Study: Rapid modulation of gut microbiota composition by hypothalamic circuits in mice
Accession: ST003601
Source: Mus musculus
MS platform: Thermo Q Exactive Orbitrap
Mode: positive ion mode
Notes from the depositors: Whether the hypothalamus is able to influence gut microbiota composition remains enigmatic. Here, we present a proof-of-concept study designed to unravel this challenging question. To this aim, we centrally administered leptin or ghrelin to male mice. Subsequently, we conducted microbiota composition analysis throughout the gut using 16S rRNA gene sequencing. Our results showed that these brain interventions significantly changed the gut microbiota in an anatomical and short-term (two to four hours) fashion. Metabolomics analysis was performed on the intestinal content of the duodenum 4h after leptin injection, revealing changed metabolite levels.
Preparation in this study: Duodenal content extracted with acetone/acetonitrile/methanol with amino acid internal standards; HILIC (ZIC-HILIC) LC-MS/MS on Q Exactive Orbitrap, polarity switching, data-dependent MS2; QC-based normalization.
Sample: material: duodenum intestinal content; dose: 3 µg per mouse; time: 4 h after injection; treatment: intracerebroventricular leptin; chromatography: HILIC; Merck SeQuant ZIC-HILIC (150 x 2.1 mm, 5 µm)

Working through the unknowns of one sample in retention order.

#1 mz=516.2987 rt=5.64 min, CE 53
53.0390   5 <C4H5+>; 55.0545   8 <C4H7+>; 57.0457   4; 65.0386   6 <C5H5+>; 67.0543   19 <C5H7+>; 70.0289   5 <C3H4NO+>; 79.0543   15 <C6H7+>; 81.0699   17 <C6H9+>; 91.0544   30 <C7H7+>; 92.0579   7; 93.0698   17 <C7H9+>; 95.0494   14 <C6H7O+>; 95.0854   11 <C7H11+>; 105.0702   26 <C8H9+>; 106.0733   13; 107.0857   8 <C8H11+>; 108.0116   10 <C2H6NO2S+>; 126.0220   53 <C2H8NO3S+>; 128.0623   5; 129.0706   10 <C10H9+>; 131.0864   5 <C10H11+>; 133.1015   5 <C10H13+>; 134.1050   6; 135.1169   6 <C10H15+>; 145.1017   7 <C11H13+>; 147.1168   8 <C11H15+>; 176.1319   5; 185.1337   6; 342.6616   5; 463.2674   16; 481.2814   100; 499.2904   25
Assignment: Ion formula C26H46NO7S+; adduct and structure open. Likely class: Steroids and steroid derivatives. Confidence 0.92.

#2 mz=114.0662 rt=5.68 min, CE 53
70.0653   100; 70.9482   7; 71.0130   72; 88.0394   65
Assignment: Ion C4H8N3O+, likely [M+H]+ of C4H7N3O; structure open. Much of the strong signal is not assigned to this ion.

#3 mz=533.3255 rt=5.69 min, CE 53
53.0390   7 <C4H5+>; 55.0545   15 <C4H7+>; 67.0544   30 <C5H7+>; 79.0543   25 <C6H7+>; 81.0700   21 <C6H9+>; 91.0543   54 <C7H7+>; 92.0018   11; 92.0576   10; 93.0701   27 <C7H9+>; 95.0493   13 <C6H7O+>; 95.0855   21 <C7H11+>; 105.0700   48 <C8H9+>; 106.0734   10; 107.0858   13 <C8H11+>; 115.0543   9 <C9H7+>; 117.0704   15 <C9H9+>; 119.0856   25 <C9H11+>; 126.0221   49 <C2H8NO3S+>; 128.0178   49; 128.0621   11 <C10H8+•>; 129.0705   16 <C10H9+>; 131.0854   13 <C10H11+>; 133.1014   14 <C10H13+>; 141.0699   10 <C11H9+>; 142.0776   8; 143.0852   11 <C11H11+>; 145.1013   11 <C11H13+>; 147.1169   8 <C11H15+>; 155.0853   7 <C12H11+>; 157.1016   9 <C12H13+>; 159.1176   15 <C12H15+>; 161.1329   7 <C12H17+>; 464.2643   12; 482.2802   100 <C25H42N2O5S+•>; 500.2896   63; 518.3009   75
Assignment: [M+NH4]+ of C26H45NO7S; a weak lead is Taurocholic acid, CC(CCC(=O)NCCS(=O)(=O)O)C1CCC2C3C(O)CC4CC(O)CCC4(C)C3CC(O)C12C or something close to it. Confidence 0.53.

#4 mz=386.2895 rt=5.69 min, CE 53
55.0547   64 <C4H7+>; 60.0812   34 <C3H10N+>; 67.0543   99 <C5H7+>; 68.0579   23; 70.0652   20 <C4H8N+>; 73.9855   12; 79.0543   20 <C6H7+>; 81.0699   60 <C6H9+>; 82.0735   26; 83.0858   25 <C6H11+>; 84.0809   15 <C5H10N+>; 85.0288   13 <C4H5O2+>; 92.0028   42; 95.0855   100 <C7H11+>; 96.0892   54; 109.1013   37 <C8H13+>; 110.1050   13; 150.8439   12; 153.9492   12; 240.0148   13; 321.3034   12
Assignment: Ion formula C21H40NO5+; adduct and structure open. This scan alone may not settle the call. Confidence 0.98.

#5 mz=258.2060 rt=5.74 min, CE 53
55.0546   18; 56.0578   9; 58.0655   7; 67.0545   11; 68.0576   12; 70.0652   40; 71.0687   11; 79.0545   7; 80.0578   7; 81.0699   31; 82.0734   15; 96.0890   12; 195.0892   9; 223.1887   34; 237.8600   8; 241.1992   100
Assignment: Ion formula C14H28NO3+; adduct and structure open. This scan alone may not settle the call. Much of the strong signal is not assigned to this ion.

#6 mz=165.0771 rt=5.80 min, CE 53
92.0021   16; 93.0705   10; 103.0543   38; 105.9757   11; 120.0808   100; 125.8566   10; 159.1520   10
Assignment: Ion formula C7H9N4O+; adduct and structure open. This scan alone may not settle the call. Much of the strong signal is not assigned to this ion.

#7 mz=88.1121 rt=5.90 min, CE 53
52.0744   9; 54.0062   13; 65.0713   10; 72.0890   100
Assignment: Ion formula C5H14N+; adduct and structure open. This scan alone may not settle the call. Much of the strong signal is not assigned to this ion.

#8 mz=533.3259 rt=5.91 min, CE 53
55.0546   19 <C4H7+>; 65.0388   9 <C5H5+>; 67.0544   34 <C5H7+>; 79.0543   30 <C6H7+>; 81.0700   22 <C6H9+>; 91.0543   59 <C7H7+>; 92.0025   13; 92.0577   10; 93.0701   22 <C7H9+>; 95.0492   18 <C6H7O+>; 95.0858   18 <C7H11+>; 105.0700   45 <C8H9+>; 106.0733   13; 107.0854   17 <C8H11+>; 115.0544   10 <C9H7+>; 117.0703   12 <C9H9+>; 119.0857   21 <C9H11+>; 126.0221   52 <C2H8NO3S+>; 128.0179   55; 128.0264   8; 128.0622   16 <C10H8+•>; 129.0709   16 <C10H9+>; 131.0858   14 <C10H11+>; 133.1011   14 <C10H13+>; 141.0699   9 <C11H9+>; 142.0776   8; 143.0865   14 <C11H11+>; 145.1012   11 <C11H13+>; 147.1169   11 <C11H15+>; 157.1009   9 <C12H13+>; 159.1173   15 <C12H15+>; 161.1328   8 <C12H17+>; 464.2712   13 <C25H40N2O4S+•>; 482.2799   100; 500.2905   57; 518.3018   73 <C25H46N2O7S+•>
Assignment: Best ion formula, uncertain: C26H49N2O7S+. Confidence 0.53.

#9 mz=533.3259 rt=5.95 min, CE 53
55.0546   16 <C4H7+>; 67.0544   25 <C5H7+>; 79.0543   25 <C6H7+>; 81.0700   21 <C6H9+>; 82.0733   6; 91.0543   48 <C7H7+>; 92.0577   16; 93.0700   18 <C7H9+>; 95.0493   13 <C6H7O+>; 95.0857   14 <C7H11+>; 105.0700   41 <C8H9+>; 106.0734   14; 107.0856   10 <C8H11+>; 108.0115   11 <C2H6NO2S+>; 115.0542   6 <C9H7+>; 117.0702   11 <C9H9+>; 119.0858   18 <C9H11+>; 120.0890   9; 121.1015   6 <C9H13+>; 126.0221   90 <C2H8NO3S+>; 127.0265   7; 128.0621   12 <C10H8+•>; 129.0710   10 <C10H9+>; 131.0859   11 <C10H11+>; 133.1013   11 <C10H13+>; 143.0860   8 <C11H11+>; 145.1015   10 <C11H13+>; 147.1170   9 <C11H15+>; 148.1203   7; 157.1014   7 <C12H13+>; 159.1170   12 <C12H15+>; 160.1207   9; 463.2721   10 <C23H43O7S+ (loss of C3H6N2)>; 481.2817   100; 499.2923   59; 517.3029   69
Assignment: Best ion formula, uncertain: C26H49N2O7S+. Confidence 0.71.

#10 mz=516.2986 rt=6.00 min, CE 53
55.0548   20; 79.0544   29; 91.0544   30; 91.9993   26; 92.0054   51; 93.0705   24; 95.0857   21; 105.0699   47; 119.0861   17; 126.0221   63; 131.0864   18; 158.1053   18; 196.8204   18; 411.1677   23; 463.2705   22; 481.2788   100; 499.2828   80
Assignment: Ion formula C26H46NO7S+; adduct and structure open. This scan alone may not settle the call. Much of the strong signal is not assigned to this ion.

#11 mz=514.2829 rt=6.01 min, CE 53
55.0546   17 <C4H7+>; 67.0544   20 <C5H7+>; 79.0544   19 <C6H7+>; 81.0700   13 <C6H9+>; 91.0543   43 <C7H7+>; 92.0577   12; 93.0700   16 <C7H9+>; 95.0492   14 <C6H7O+>; 95.0857   9 <C7H11+>; 105.0700   26 <C8H9+>; 106.0734   12; 115.0545   9 <C9H7+>; 119.0862   13 <C9H11+>; 126.0221   37 <C2H8NO3S+>; 128.0622   14 <C10H8+•>; 129.0714   14; 141.0702   9 <C11H9+>; 142.0786   13 <C11H10+•>; 143.0848   13 <C11H11+>; 145.1013   9 <C11H13+>; 153.0703   11 <C12H9+>; 155.0850   12 <C12H11+>; 156.0903   9; 157.1013   11 <C12H13+>; 158.1050   10; 169.1004   11 <C13H13+>; 170.1054   12; 183.1165   11 <C14H15+>; 197.1325   9 <C15H17+>; 198.1367   9; 200.1526   9; 210.1367   8; 336.2410   11; 461.2544   9; 479.2645   22; 497.2766   100
Assignment: Best ion formula, uncertain: C26H44NO7S+. This scan alone may not settle the call. Confidence 0.75.

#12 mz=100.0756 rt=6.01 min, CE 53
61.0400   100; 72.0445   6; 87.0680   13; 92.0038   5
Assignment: Ion formula C5H10NO+; adduct and structure open. Much of the strong signal is not assigned to this ion.

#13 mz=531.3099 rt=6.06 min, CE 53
55.0546   13 <C4H7+>; 67.0545   16 <C5H7+>; 79.0544   13 <C6H7+>; 81.0700   11 <C6H9+>; 91.0543   28 <C7H7+>; 93.0700   12 <C7H9+>; 95.0492   11 <C6H7O+>; 95.0856   9 <C7H11+>; 105.0700   25 <C8H9+>; 107.0856   6 <C8H11+>; 117.0704   8 <C9H9+>; 119.0858   12 <C9H11+>; 126.0221   29 <C2H8NO3S+>; 128.0177   12; 128.0621   12 <C10H8+•>; 129.0708   9 <C10H9+>; 131.0859   9 <C10H11+>; 141.0700   11 <C11H9+>; 142.0781   12 <C11H10+•>; 143.0862   12 <C11H11+>; 145.1017   7 <C11H13+>; 153.0706   6 <C12H9+>; 155.0857   12 <C12H11+>; 157.1018   10 <C12H13+>; 159.1172   7 <C12H15+>; 167.0856   8; 169.1019   7 <C13H13+>; 179.0853   7; 183.1176   7 <C14H15+>; 199.1489   7 <C15H19+>; 209.1330   8; 227.1436   8 <C16H19O+>; 235.1485   6; 480.2778   20; 498.2802   27; 516.2872   100 <C25H44N2O7S+•>
Assignment: Best ion formula, uncertain: C26H47N2O7S+. This ion alone may not settle the call. Confidence 0.67.

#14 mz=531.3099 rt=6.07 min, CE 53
55.0547   10 <C4H7+>; 67.0545   15 <C5H7+>; 79.0544   13 <C6H7+>; 81.0700   10 <C6H9+>; 91.0543   28 <C7H7+>; 93.0701   13 <C7H9+>; 95.0492   9 <C6H7O+>; 95.0857   11 <C7H11+>; 105.0700   21 <C8H9+>; 107.0857   7 <C8H11+>; 117.0700   7 <C9H9+>; 119.0857   11 <C9H11+>; 126.0221   27 <C2H8NO3S+>; 128.0179   11; 128.0622   14 <C10H8+•>; 129.0710   10 <C10H9+>; 131.0861   6 <C10H11+>; 141.0700   8 <C11H9+>; 142.0783   13 <C11H10+•>; 143.0863   10 <C11H11+>; 145.1017   7 <C11H13+>; 153.0702   6; 155.0858   10 <C12H11+>; 157.1018   10 <C12H13+>; 159.1177   6 <C12H15+>; 169.1017   9 <C13H13+>; 181.1015   6; 183.1178   6 <C14H15+>; 199.1488   7 <C15H19+>; 209.1335   7 <C16H17+>; 227.1434   7 <C16H19O+>; 235.1485   7; 335.2376   7; 480.2781   18; 498.2797   25; 516.2863   100 <C25H44N2O7S+•>
Assignment: Best ion formula, uncertain: C26H47N2O7S+. This ion alone may not settle the call. Confidence 0.68.

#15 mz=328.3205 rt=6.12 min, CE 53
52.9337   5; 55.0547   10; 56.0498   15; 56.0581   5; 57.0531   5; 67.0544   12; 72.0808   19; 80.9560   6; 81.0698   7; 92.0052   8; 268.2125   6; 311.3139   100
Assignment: Ion formula C20H42NO2+; adduct and structure open. This scan alone may not settle the call. Much of the strong signal is not assigned to this ion.

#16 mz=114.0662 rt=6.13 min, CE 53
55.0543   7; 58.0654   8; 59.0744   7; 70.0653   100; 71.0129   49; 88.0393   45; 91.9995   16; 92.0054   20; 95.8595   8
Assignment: Ion C4H8N3O+, likely [M+H]+ of C4H7N3O; structure open. Much of the strong signal is not assigned to this ion.
